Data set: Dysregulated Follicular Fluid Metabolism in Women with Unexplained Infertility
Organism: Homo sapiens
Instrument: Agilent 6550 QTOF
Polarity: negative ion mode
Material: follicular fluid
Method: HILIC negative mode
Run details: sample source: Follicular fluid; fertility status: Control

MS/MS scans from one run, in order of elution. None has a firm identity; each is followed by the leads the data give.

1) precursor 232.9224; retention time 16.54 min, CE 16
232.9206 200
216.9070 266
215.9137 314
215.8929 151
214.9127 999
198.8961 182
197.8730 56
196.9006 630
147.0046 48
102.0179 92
Reads as inorganic or metal-containing ion. Confidence 0.80.

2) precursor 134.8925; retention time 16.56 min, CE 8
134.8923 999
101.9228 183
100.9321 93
Reads as inorganic or metal-containing ion. This scan alone may not settle the call. Confidence 0.78.

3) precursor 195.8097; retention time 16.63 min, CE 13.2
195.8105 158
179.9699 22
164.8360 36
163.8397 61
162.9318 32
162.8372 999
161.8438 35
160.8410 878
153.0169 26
Reads as inorganic or metal-containing ion. Confidence 0.80.

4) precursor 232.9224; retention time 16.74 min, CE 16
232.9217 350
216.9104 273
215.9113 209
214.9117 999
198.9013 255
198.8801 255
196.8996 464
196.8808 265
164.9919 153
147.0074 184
Reads as inorganic or metal-containing ion. This scan alone may not settle the call. Confidence 0.78.

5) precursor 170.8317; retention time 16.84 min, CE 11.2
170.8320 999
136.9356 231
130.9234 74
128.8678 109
Reads as inorganic or metal-containing ion. This scan alone may not settle the call. Confidence 0.78.

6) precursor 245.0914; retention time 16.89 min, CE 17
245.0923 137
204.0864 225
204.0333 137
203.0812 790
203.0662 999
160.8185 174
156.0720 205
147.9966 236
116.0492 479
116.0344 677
Ion formula C13H13N2O3-; adduct and structure open.

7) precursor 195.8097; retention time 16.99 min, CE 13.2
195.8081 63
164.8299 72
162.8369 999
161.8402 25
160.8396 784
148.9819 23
Reads as inorganic or metal-containing ion. Confidence 0.80.

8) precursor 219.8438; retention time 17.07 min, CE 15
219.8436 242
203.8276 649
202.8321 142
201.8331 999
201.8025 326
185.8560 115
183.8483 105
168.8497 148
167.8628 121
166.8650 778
Reads as inorganic or metal-containing ion. Confidence 0.80.
